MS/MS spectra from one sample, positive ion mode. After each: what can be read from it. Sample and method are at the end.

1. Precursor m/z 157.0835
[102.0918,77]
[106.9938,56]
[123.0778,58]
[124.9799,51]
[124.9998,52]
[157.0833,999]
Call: Best ion formula, uncertain: C6H14NaO3+. This ion alone may not settle the call. RT 0.9 min.

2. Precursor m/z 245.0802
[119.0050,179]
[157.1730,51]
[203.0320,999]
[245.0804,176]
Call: Best ion formula, uncertain: C14H13O4+. RT 1.4 min.
Peak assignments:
- 245.0804: precursor
- 203.0320: C11H7O4+ (C3H6 lost)

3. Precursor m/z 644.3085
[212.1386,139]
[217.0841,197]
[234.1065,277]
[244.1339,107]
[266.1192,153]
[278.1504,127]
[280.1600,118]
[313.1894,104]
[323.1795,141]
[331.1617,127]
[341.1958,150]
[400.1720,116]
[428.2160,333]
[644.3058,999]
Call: No annotation. RT 3.2 min.

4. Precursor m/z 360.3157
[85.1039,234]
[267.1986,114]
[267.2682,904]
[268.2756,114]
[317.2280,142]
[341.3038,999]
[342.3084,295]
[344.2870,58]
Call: Best ion formula, uncertain: C21H43O4+. What was isolated is the M+1 isotope of that ion. RT 7.8 min.

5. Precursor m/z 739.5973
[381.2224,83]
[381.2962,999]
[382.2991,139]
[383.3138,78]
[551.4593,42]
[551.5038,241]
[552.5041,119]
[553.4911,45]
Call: Best ion formula, uncertain: C42H84NaO8+. This scan alone may not settle the call. RT 7.8 min.
Peak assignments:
- 551.4593: C32H64NaO5+

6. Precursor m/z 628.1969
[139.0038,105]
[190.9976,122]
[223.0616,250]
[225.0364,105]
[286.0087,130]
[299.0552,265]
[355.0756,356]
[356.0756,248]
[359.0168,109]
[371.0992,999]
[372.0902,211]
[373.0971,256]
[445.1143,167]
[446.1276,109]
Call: Tentative formulas, best first: C24H39NO16P+ 0.13. RT 8.2 min.

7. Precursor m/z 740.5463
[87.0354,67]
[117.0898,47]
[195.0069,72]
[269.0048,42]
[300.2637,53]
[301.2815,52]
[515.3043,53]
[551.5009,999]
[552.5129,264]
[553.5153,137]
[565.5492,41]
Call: Best ion formula, uncertain: C38H79NO10P+. RT 8.9 min.
Peak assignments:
- 553.5153: C35H69O4+
- 551.5009: C35H67O4+
- 117.0898: C6H13O2+

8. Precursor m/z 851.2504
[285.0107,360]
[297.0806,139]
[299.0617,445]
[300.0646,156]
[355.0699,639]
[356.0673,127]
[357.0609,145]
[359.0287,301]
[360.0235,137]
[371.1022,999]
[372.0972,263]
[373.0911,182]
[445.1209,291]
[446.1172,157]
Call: Reads as siloxane background ion. RT 9.5 min.

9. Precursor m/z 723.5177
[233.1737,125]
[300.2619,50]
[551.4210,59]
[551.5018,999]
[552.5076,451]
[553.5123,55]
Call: Best ion formula, uncertain: C38H76O10P+. RT 9.8 min.
Peak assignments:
- 551.5018: C35H67O4+
- 233.1737: C12H25O4+

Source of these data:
Organism or sample type: Staphylococcus aureus
MS platform: maXis
Study design: Staphylococcus aureus isolates were obtained from patients with atopic dermatitis, from lesional and nonlesional skin sites. Extracts were analysed by LC-MS/MS to profile the metabolites of the isolates.
Material: bacterial isolate extract
Extract: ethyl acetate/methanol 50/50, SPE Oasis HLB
Clinical group: atopic dermatitis
Study: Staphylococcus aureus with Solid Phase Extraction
